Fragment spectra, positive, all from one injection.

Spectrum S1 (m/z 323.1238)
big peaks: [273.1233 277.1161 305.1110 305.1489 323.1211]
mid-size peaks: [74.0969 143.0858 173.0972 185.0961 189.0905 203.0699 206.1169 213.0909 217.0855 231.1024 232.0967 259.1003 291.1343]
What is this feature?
Small ions: 143.0858 C11H11+, 74.0969 C4H12N+. Formula: undetermined. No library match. RT = 2.3 min

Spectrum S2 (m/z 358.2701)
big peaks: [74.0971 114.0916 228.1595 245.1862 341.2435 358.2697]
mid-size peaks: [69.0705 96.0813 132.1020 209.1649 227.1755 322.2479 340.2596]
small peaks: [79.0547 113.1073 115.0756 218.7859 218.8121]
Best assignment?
[M+H]+ of C18H35N3O4, probably 6-[6-(6-aminohexanoylamino)hexanoylamino]hexanoic acid, NCCCCCC(=O)NCCCCCC(=O)NCCCCCC(=O)O. RT = 2.3 min.
Ranked candidates for C18H35N3O4 [M+H]+: 70% 6-[6-(6-aminohexanoylamino)hexanoylamino]hexanoic acid, NCCCCCC(=O)NCCCCCC(=O)NCCCCCC(=O)O | 30% other
Peaks: 69.0705 = C5H9+ | 74.0971 = C4H12N+ | 96.0813 = C6H10N+ | 113.1073 = C6H13N2+ | 114.0916 = C6H12NO+ | 132.1020 = C6H14NO2+ | 209.1649 = C12H21N2O+ | 227.1755 = C12H23N2O2+ | 228.1595 = C12H22NO3+ | 245.1862 = C12H25N2O3+ | 340.2596 = C18H34N3O3+ loss of H2O | 341.2435 = C18H33N2O4+ loss of NH3 | 358.2697 = C18H36N3O4+ precursor

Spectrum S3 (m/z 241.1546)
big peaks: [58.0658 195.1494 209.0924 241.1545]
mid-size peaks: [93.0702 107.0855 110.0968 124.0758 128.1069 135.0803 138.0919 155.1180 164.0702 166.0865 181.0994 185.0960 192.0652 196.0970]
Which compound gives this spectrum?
Composition C12H21N2O3+; not identified further. A better scan would help confirm this. RT = 2.3 min.
Peaks: 58.0658 = C3H8N+ | 93.0702 = C7H9+ | 107.0855 = C8H11+ | 110.0968 = C7H12N+ | 124.0758 = C7H10NO+ | 128.1069 = C7H14NO+ | 135.0803 = C9H11O+ | 138.0919 = C8H12NO+ | 155.1180 = C8H15N2O+ loss of C4H6O2 | 164.0702 = C9H10NO2+ loss of C3H11NO | 166.0865 = C9H12NO2+ loss of C3H9NO | 195.1494 = C11H19N2O+ loss of CH2O2 | 196.0970 = C10H14NO3+ loss of C2H7N | 241.1545 = C12H21N2O3+ precursor

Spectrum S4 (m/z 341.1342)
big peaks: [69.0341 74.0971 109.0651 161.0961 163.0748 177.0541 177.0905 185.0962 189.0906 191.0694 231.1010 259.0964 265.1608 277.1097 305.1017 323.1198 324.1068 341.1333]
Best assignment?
Likely calcium adduct ion: CaC9H25N4O7+. RT = 2.3 min

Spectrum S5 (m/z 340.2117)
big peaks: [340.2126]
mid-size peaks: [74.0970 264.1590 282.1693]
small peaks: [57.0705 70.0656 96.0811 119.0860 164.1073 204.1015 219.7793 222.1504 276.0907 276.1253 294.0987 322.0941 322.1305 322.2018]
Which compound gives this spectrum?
Ion formula probably C18H30NO5+. RT = 2.3 min

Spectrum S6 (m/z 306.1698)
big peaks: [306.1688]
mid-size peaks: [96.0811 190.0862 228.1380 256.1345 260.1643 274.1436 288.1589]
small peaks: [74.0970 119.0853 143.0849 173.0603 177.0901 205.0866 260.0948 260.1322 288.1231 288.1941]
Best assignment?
Losses from the precursor: H2O to 288.1589, CH4O to 274.1436, CH2O2 to 260.1643. Small ions: 96.0811 C6H10N+, 74.0970 C4H12N+. Formula: undetermined. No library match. RT = 2.4 min

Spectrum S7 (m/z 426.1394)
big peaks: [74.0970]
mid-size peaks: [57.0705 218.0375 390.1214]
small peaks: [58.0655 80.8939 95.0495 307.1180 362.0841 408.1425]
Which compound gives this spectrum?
Ion formula probably C19H24NO10+. Another ion of the same compound would help confirm this. RT = 2.4 min.
Peaks: 57.0705 = C4H9+ | 58.0655 = C3H8N+ | 74.0970 = C4H12N+ | 95.0495 = C6H7O+

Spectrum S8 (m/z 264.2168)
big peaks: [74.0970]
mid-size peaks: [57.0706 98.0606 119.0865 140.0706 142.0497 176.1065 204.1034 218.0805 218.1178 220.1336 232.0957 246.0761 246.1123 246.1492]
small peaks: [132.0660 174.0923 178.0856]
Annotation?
Ion formula probably C13H30NO4+. RT = 2.4 min.
Peaks: 57.0706 = C4H9+ | 74.0970 = C4H12N+ | 98.0606 = C5H8NO+ | 119.0865 = C9H11+ | 132.0660 = C5H10NO3+

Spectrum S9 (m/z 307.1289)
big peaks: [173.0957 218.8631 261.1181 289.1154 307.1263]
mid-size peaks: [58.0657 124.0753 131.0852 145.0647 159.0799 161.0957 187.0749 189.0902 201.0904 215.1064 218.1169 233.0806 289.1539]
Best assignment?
Small ions: 58.0657 C3H8N+. Formula: undetermined. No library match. RT = 2.4 min

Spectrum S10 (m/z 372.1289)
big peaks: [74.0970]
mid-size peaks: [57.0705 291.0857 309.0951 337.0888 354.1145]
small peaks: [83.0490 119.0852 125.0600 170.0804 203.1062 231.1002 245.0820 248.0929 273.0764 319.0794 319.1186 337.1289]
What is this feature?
Composition C16H22NO9+; not identified further. A better scan would help confirm this. RT = 2.4 min.
Peaks: 57.0705 = C4H9+ | 74.0970 = C4H12N+ | 273.0764 = C15H13O5+ loss of CH9NO4

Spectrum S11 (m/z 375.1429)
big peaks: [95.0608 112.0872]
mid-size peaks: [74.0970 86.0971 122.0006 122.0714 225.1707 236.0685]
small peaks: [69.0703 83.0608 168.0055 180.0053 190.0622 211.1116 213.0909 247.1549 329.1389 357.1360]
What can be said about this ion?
Small ions: 122.0714 C6H8N3+, 112.0872 C5H10N3+, 95.0608 C5H7N2+, 86.0971 C5H12N+, 74.0970 C4H12N+. Candidate ion formulas, none certain: C15H24ClN4O5+, score 0.12. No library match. RT = 2.4 min

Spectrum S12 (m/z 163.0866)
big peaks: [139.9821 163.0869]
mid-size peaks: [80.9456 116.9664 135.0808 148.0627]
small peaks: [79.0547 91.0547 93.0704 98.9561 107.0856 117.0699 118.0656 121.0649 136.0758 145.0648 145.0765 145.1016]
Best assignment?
Ion formula probably C9H11N2O+. RT = 2.4 min

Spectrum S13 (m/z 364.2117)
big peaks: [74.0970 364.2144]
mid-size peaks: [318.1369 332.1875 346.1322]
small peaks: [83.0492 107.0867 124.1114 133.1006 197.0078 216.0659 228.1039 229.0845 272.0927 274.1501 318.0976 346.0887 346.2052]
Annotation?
Ion formula probably C20H30NO5+. A better scan would help confirm this. RT = 2.4 min.
Peaks: 74.0970 = C4H12N+ | 83.0492 = C5H7O+ | 107.0867 = C8H11+ | 133.1006 = C10H13+ | 332.1875 = C19H26NO4+ loss of CH4O | 364.2144 = C20H30NO5+ precursor

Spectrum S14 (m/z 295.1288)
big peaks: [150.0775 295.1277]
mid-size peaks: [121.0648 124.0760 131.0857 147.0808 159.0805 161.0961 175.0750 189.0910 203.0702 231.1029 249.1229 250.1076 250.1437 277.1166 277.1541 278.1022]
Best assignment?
Ion formula probably C14H19N2O5+. RT = 2.4 min.
Ranked candidates for C14H18N2O5 [M+H]+: 41% NC(=O)CCC(NC(Cc1ccccc1)C(=O)O)C(=O)O | 59% other
Peaks: 121.0648 = C8H9O+ | 124.0760 = C7H10NO+ | 131.0857 = C10H11+ | 147.0808 = C10H11O+ | 150.0775 = C5H12NO4+ | 159.0805 = C11H11O+ | 161.0961 = C11H13O+ | 175.0750 = C11H11O2+ | 189.0910 = C12H13O2+ | 203.0702 = C12H11O3+ loss of C2H8N2O2 | 250.1076 = C13H16NO4+ loss of CH3NO | 278.1022 = C14H16NO5+ loss of NH3 | 295.1277 = C14H19N2O5+ precursor

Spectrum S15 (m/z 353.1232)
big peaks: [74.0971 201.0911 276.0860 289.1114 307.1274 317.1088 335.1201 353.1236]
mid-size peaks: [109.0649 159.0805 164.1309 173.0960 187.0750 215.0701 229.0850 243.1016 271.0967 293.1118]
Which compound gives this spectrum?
C17H21O8+; most likely C17H20O8 as [M+H]+. No structure assigned. RT = 2.4 min

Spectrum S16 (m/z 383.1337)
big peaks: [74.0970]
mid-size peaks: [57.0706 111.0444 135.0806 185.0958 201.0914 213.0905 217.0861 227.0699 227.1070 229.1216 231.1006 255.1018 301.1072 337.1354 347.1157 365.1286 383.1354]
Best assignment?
Composition C18H23O9+; not identified further. A better scan would help confirm this. RT = 2.5 min

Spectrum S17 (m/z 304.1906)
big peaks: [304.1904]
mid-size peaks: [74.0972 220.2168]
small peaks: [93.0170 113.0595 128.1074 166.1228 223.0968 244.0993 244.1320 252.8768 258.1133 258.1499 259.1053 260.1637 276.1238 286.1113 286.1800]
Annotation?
Ion formula probably C18H26NO3+. RT = 2.5 min

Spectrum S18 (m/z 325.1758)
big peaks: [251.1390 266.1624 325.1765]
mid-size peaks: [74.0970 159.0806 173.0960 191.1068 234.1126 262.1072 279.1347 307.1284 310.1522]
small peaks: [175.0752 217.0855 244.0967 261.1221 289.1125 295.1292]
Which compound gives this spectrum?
Likely calcium adduct ion: CaC10H29N4O5+. RT = 2.5 min

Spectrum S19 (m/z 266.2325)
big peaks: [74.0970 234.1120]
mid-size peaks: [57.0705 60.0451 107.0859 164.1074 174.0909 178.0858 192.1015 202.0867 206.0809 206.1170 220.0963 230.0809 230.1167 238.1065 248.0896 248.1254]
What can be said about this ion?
Ion formula probably C13H32NO4+. The call may need more than this one scan. RT = 2.5 min

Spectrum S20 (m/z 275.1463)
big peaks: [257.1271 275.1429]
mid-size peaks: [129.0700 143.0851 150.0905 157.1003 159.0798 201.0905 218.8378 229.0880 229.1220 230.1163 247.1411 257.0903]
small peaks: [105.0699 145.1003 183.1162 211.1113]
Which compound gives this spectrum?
Likely calcium adduct ion: CaC11H27N2OS+. RT = 2.5 min

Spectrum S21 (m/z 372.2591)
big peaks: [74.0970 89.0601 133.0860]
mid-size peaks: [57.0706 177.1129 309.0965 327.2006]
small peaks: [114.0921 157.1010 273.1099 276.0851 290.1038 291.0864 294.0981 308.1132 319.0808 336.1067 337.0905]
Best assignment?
Ion formula probably C16H38NO8+. RT = 2.5 min.
Peaks: 57.0706 = C4H9+ | 89.0601 = C4H9O2+ | 133.0860 = C6H13O3+ | 157.1010 = C12H13+ | 177.1129 = C8H17O4+

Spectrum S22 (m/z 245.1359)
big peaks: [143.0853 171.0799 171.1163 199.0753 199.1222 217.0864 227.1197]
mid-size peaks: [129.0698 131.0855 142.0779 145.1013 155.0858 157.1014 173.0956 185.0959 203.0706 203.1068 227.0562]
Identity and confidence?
Small ions: 157.1014 C12H13+, 155.0858 C12H11+, 145.1013 C11H13+, 131.0855 C10H11+, 129.0698 C10H9+. Formula: undetermined. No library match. RT = 2.5 min

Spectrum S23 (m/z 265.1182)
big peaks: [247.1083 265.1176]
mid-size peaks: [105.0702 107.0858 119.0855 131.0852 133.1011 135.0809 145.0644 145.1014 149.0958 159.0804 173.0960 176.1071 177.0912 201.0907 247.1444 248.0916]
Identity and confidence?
Ion formula probably C13H17N2O4+. RT = 2.5 min.
Peaks: 105.0702 = C8H9+ | 107.0858 = C8H11+ | 119.0855 = C9H11+ | 131.0852 = C10H11+ | 133.1011 = C10H13+ | 135.0809 = C9H11O+ | 145.0644 = C10H9O+ | 145.1014 = C11H13+ | 149.0958 = C10H13O+ | 159.0804 = C11H11O+ | 173.0960 = C12H13O+ loss of CH4N2O3 | 176.1071 = C11H14NO+ loss of C2H3NO3 | 177.0912 = C11H13O2+ loss of C2H4N2O2 | 247.1083 = C13H15N2O3+ loss of H2O | 248.0916 = C13H14NO4+ loss of NH3 | 265.1176 = C13H17N2O4+ precursor

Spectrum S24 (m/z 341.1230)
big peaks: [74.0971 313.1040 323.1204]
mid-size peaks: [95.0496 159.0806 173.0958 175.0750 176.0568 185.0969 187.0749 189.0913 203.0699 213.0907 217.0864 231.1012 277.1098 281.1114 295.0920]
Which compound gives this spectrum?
Ion formula probably C16H21O8+. A better scan would help confirm this. RT = 2.5 min

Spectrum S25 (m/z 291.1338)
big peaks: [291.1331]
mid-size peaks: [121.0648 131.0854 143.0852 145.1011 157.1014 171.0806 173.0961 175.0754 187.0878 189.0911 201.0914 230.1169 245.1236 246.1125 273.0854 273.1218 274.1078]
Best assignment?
Ion formula probably C15H19N2O4+. A better scan would help confirm this. RT = 2.5 min.
Peaks: 121.0648 = C8H9O+ | 131.0854 = C10H11+ | 143.0852 = C11H11+ | 145.1011 = C11H13+ | 157.1014 = C12H13+ | 171.0806 = C12H11O+ | 173.0961 = C12H13O+ | 175.0754 = C11H11O2+ | 187.0878 = C11H11N2O+ | 189.0911 = C12H13O2+ | 201.0914 = C13H13O2+ loss of C2H6N2O2 | 246.1125 = C14H16NO3+ loss of CH3NO | 274.1078 = C15H16NO4+ loss of NH3 | 291.1331 = C15H19N2O4+ precursor

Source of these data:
Source given for the study: environmental samples
Acquired on: Q Exactive
Study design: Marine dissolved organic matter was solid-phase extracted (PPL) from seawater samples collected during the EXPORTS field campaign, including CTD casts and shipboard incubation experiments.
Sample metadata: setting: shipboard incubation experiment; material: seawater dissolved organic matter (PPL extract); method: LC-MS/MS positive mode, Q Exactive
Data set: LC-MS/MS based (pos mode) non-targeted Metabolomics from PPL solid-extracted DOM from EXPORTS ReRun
